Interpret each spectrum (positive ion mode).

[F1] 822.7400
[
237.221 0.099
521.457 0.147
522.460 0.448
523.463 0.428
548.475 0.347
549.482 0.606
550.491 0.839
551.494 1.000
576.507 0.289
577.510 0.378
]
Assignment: Unknown. It comes off at 27.2 min.

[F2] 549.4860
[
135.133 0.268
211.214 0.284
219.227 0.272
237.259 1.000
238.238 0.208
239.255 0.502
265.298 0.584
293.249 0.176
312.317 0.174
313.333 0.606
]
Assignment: Ion formula probably C35H65O4+. This scan alone may not settle the call. It comes off at 27.3 min.

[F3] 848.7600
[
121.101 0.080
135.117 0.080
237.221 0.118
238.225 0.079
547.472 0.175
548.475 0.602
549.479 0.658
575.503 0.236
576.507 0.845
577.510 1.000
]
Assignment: Ion formula probably C53H100NO6+. What was isolated is the M+2 isotope of that ion. It comes off at 27.3 min.

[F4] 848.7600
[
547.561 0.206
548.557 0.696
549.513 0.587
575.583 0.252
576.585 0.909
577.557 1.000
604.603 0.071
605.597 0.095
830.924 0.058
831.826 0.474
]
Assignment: Ion formula probably C53H100NO6+. What was isolated is the M+2 isotope of that ion. It comes off at 27.3 min.

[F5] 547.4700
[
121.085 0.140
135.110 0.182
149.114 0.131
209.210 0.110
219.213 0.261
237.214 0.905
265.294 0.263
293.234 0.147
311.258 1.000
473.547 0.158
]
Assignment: Ion formula probably C35H63O4+. It comes off at 27.3 min.

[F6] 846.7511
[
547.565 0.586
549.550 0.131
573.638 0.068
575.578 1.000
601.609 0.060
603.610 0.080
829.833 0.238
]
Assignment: Ion formula probably C53H100NO6+. This scan alone may not settle the call. It comes off at 27.3 min.

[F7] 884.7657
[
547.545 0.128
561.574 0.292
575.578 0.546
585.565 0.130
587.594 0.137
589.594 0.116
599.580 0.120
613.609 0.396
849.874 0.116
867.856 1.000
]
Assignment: Ion formula probably C56H102NO6+. It comes off at 27.3 min.

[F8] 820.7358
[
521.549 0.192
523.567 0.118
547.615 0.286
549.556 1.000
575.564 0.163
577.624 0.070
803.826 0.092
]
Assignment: Composition C51H98NO6+; not identified further. This scan alone may not settle the call. It comes off at 27.4 min.

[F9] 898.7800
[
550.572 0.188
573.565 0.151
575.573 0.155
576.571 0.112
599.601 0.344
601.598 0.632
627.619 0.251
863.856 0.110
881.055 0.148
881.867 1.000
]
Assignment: Ion formula probably C57H104NO6+. This scan alone may not settle the call. It comes off at 27.4 min.

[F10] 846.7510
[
547.603 0.273
549.596 0.598 C38H77O+
573.613 0.271
575.612 1.000 C40H79O+
577.594 0.095
601.633 0.082
603.604 0.067
811.863 0.071
829.847 0.287
]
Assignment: Ion formula probably C53H100NO6+. It comes off at 27.5 min.

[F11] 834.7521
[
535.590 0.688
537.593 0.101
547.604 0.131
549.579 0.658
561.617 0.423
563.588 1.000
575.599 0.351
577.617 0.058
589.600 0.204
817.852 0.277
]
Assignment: Composition C52H100NO6+; not identified further. This scan alone may not settle the call. It comes off at 27.5 min.

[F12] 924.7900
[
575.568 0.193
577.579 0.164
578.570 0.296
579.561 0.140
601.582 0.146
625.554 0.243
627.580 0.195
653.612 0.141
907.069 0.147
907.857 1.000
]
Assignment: Ion formula probably C59H104NO6+. What was isolated is the M+2 isotope of that ion. It comes off at 27.5 min.

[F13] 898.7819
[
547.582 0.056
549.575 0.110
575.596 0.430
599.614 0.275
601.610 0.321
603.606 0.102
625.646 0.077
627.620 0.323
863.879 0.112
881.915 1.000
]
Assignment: Ion formula probably C57H104NO6+. It comes off at 27.5 min.

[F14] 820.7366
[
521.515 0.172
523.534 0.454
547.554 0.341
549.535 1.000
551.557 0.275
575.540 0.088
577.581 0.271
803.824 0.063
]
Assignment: Ion formula probably C51H98NO6+. This scan alone may not settle the call. It comes off at 27.5 min.

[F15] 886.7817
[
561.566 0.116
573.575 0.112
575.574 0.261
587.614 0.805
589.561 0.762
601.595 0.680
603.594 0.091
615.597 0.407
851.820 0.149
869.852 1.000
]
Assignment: Ion formula probably C56H104NO6+. It comes off at 27.6 min.

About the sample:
Species: Homo sapiens
Instrument: LTQ Orbitrap Velos
Preparation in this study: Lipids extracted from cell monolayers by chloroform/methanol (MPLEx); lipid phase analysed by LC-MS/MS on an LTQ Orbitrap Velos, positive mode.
Sample metadata: time: 48 h; extract: chloroform/methanol lipid phase (MPLEx); method: lipidomics LC-MS/MS positive mode, LTQ Orbitrap Velos; material: hepatocarcinoma cell line cells; treatment: Ebola virus infection
Dataset: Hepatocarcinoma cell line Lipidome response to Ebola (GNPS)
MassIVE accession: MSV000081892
